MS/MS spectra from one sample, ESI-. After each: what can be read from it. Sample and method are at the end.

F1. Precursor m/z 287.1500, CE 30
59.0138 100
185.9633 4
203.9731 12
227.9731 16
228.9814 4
Best ion formula, uncertain: C14H23O6-. Confidence 0.57. The spectrum may be mixed. Eluted at 20.7 min.
Assigned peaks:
  m/z 59.0138 C2H3O2-

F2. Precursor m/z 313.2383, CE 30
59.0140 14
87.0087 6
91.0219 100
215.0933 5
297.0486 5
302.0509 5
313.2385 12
Best ion formula, uncertain: C18H33O4-. A better scan would help confirm this. Much of the strong signal is not assigned to this ion. The spectrum may be mixed. Eluted at 20.7 min.

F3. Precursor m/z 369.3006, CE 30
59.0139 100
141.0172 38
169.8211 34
Ion C22H41O4-, likely [M-H]- of C22H42O4; structure open. Confidence 0.74. The spectrum may be mixed. Eluted at 20.7 min.
Assigned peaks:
  m/z 59.0139 C2H3O2-

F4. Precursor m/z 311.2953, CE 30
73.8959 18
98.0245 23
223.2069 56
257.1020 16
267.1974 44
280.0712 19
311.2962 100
Ion C20H39O2-, likely [M-H]- of C20H40O2; structure open. The spectrum may be mixed. Eluted at 20.7 min.

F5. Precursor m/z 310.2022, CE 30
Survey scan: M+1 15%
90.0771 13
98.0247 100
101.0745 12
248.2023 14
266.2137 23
Best ion formula, uncertain: C17H28NO4-. Confidence 0.85. Eluted at 20.7 min.
Assigned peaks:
  m/z 98.0247 C4H4NO2-
  m/z 248.2023 C16H26NO-

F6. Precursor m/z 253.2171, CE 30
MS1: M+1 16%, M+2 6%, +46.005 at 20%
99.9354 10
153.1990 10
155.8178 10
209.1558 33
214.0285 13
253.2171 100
Composition C16H29O2-; not identified further. A better scan would help confirm this. Eluted at 20.7 min.

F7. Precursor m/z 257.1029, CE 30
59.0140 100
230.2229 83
Composition C12H17O6-; not identified further. A better scan would help confirm this. Confidence 0.92. The spectrum may be mixed. Eluted at 20.7 min.
Assigned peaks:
  m/z 59.0140 C2H3O2-
Structure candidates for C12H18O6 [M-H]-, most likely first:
  CC1(C)C(O)C1(O)C1OC(=O)C2(O)C(C)(C)C12O: 0.07
  ethyl 2-acetyloxy-3-oxo-2-propanoylpentanoate, CCOC(=O)C(OC(C)=O)(C(=O)CC)C(=O)CC: 0.03
  O=C1OC(C(O)CO)C(OC2CCCCC2)=C1O: 0.03
  something else: 0.87

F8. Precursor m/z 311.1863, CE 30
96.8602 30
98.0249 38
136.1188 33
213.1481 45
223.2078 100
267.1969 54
Best ion formula, uncertain: C17H27O5-. A better scan would help confirm this. The spectrum may be mixed. Eluted at 20.7 min.

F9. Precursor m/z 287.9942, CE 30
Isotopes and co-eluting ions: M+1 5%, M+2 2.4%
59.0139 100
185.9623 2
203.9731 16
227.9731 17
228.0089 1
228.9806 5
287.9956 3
Neutral losses: C2H4O2 to 227.9731. Candidate ion formulas, none certain: C8H8N3O5P2-, score 0.66. If right, neutral C8H9N3O5P2, [M-H]-. Assuming C8H8N3O5P2-: assigned ions: 227.9731 C6H4N3O3P2-, 203.9731 C4H4N3O3P2-, 59.0139 C2H3O2-. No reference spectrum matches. Eluted at 20.7 min.

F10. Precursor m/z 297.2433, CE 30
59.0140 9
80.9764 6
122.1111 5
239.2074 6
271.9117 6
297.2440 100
Composition C18H33O3-; not identified further. The spectrum may be mixed. Eluted at 20.7 min.

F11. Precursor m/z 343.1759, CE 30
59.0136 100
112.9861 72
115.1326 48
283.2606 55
Composition C17H27O7-; not identified further. Much of the strong signal is not assigned to this ion. The spectrum may be mixed. Eluted at 20.7 min.

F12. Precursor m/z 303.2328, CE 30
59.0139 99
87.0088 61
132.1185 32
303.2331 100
Composition C20H31O2-; not identified further. A better scan would help confirm this. Confidence 0.94. The spectrum may be mixed. Eluted at 20.7 min.
Assigned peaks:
  m/z 59.0139 C2H3O2-
  m/z 303.2331 C20H31O2- (precursor)

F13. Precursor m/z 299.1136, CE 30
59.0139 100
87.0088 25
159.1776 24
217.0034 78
Best ion formula, uncertain: C14H19O7-. Confidence 0.54. The spectrum may be mixed. Eluted at 20.7 min.
Assigned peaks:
  m/z 59.0139 C2H3O2-
  m/z 87.0088 C3H3O3-

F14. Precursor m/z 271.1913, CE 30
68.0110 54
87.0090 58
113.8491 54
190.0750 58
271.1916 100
Best ion formula, uncertain: C15H27O4-. The spectrum may be mixed. Eluted at 20.7 min.

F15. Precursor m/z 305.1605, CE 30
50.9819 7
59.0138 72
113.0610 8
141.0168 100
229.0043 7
Best ion formula, uncertain: C14H25O7-. A better scan would help confirm this. Much of the strong signal is not assigned to this ion. The spectrum may be mixed. Eluted at 20.7 min.

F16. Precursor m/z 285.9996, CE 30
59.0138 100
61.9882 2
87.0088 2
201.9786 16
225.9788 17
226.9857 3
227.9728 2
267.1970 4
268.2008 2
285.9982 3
Candidate ion formulas, none certain: C5H10N3O7P2-, score 0.45; C6H10ClN3O6P-, score 0.23; C7H10Cl2N3O5-, score 0.12. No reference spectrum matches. The spectrum may be mixed. Eluted at 20.7 min.

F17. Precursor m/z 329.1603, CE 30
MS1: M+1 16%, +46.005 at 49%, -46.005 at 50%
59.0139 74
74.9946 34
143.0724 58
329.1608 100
Best ion formula, uncertain: C16H25O7-. Eluted at 20.7 min.

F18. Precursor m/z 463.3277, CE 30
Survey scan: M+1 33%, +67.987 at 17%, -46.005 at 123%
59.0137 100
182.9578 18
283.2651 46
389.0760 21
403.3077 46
Best ion formula, uncertain: C24H47O8-. Confidence 0.54. Eluted at 20.7 min.
Assigned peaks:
  m/z 59.0137 C2H3O2-
  m/z 283.2651 C18H35O2-

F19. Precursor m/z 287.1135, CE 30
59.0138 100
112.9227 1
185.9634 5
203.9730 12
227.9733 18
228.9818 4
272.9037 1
Candidate ion formulas, none certain: C13H19O7-, score 0.41. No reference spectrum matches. The spectrum may be mixed. Eluted at 20.7 min.

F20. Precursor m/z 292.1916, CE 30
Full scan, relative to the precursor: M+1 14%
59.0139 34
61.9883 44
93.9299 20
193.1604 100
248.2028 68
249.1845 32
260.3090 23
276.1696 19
Composition C17H26NO3-; not identified further. A better scan would help confirm this. Confidence 0.91. Eluted at 20.7 min.
Assigned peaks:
  m/z 59.0139 C2H3O2-
  m/z 193.1604 C13H21O-
  m/z 248.2028 C16H26NO-

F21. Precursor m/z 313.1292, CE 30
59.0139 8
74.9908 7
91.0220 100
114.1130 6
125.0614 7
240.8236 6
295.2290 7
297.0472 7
Best ion formula, uncertain: C15H21O7-. This ion alone may not settle the call. Much of the strong signal is not assigned to this ion. The spectrum may be mixed. Eluted at 20.7 min.

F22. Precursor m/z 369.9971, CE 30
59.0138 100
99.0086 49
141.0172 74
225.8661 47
Tentatively Batabulin, COc1ccc(NS(=O)(=O)c2c(F)c(F)c(F)c(F)c2F)cc1F or a related isomer (C13H7F6NO3S, [M-H]-). Confidence 0.63. The spectrum may be mixed. Eluted at 20.7 min.
Assigned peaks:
  m/z 59.0138 C2H3O2-
Structure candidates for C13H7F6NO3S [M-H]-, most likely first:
  Batabulin, COc1ccc(NS(=O)(=O)c2c(F)c(F)c(F)c(F)c2F)cc1F: 0.32
  something else: 0.68

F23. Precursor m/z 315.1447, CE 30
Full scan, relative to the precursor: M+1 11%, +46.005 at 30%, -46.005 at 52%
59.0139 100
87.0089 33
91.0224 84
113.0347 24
Composition C15H23O7-; not identified further. A better scan would help confirm this. Confidence 0.91. Eluted at 20.8 min.
Assigned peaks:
  m/z 59.0139 C2H3O2-
  m/z 87.0089 C3H3O3-

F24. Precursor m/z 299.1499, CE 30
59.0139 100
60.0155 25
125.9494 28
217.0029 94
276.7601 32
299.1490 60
Best ion formula, uncertain: C15H23O6-. A better scan would help confirm this. The spectrum may be mixed. Eluted at 20.8 min.

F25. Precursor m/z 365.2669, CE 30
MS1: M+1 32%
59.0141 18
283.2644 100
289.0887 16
Best ion formula, uncertain: C20H38NaO4-. This ion alone may not settle the call. Confidence 0.76. Eluted at 20.8 min.
Assigned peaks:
  m/z 59.0141 C2H3O2-
  m/z 283.2644 C18H35O2-

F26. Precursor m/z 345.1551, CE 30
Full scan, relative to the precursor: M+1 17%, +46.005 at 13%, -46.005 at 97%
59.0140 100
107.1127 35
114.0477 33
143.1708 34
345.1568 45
Best ion formula, uncertain: C16H25O8-. Confidence 0.79. Eluted at 20.8 min.
Assigned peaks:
  m/z 59.0140 C2H3O2-
  m/z 114.0477 C9H6-•
  m/z 345.1568 C16H25O8- (precursor)

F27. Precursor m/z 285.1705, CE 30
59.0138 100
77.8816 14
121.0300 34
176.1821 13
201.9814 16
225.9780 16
Best ion formula, uncertain: C15H25O5-. Confidence 0.53. The spectrum may be mixed. Eluted at 20.8 min.
Assigned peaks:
  m/z 59.0138 C2H3O2-
  m/z 121.0300 C7H5O2-

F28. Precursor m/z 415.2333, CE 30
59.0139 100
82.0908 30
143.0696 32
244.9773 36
Best ion formula, uncertain: C21H35O8-. Confidence 0.64. The spectrum may be mixed. Eluted at 20.8 min.
Assigned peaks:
  m/z 59.0139 C2H3O2-

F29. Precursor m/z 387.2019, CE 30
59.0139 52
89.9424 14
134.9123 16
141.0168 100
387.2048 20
Best ion formula, uncertain: C19H31O8-. This ion alone may not settle the call. Much of the strong signal is not assigned to this ion. The spectrum may be mixed. Eluted at 20.8 min.

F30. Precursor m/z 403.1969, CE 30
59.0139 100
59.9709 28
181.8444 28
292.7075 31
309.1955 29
Best ion formula, uncertain: C19H31O9-. The spectrum may be mixed. Eluted at 20.8 min.

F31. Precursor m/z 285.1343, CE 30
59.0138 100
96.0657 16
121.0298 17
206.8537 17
Best ion formula, uncertain: C14H21O6-. Confidence 0.85. The spectrum may be mixed. Eluted at 20.8 min.
Assigned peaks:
  m/z 59.0138 C2H3O2-
  m/z 121.0298 C7H5O2-

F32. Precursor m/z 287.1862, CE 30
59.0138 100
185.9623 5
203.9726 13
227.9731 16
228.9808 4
Best ion formula, uncertain: C15H27O5-. This ion alone may not settle the call. Confidence 0.86. The spectrum may be mixed. Eluted at 20.8 min.
Assigned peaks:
  m/z 59.0138 C2H3O2-

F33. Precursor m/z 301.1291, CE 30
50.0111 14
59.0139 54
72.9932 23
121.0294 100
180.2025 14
Composition C14H21O7-; not identified further. A better scan would help confirm this. Confidence 0.95. The spectrum may be mixed. Eluted at 20.8 min.
Assigned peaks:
  m/z 59.0139 C2H3O2-
  m/z 72.9932 C2HO3-
  m/z 121.0294 C7H5O2-

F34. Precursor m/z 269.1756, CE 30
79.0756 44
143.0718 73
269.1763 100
Ion C15H25O4-, likely [M-H]- of C15H26O4; structure open. A better scan would help confirm this. Confidence 0.70. The spectrum may be mixed. Eluted at 20.8 min.
Assigned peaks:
  m/z 143.0718 C7H11O3-
  m/z 269.1763 C15H25O4- (precursor)

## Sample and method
Organism or sample type: Caenorhabditis elegans
MS platform: Thermo Orbitrap ID-X Tribrid
Method: negative mode lipidomics, C18
Genotype: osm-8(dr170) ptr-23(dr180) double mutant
Medium: NGM plates with OP50, 51 mM NaCl
Time: day 1 adult
Material: whole worms (day 1 adults)
Sample: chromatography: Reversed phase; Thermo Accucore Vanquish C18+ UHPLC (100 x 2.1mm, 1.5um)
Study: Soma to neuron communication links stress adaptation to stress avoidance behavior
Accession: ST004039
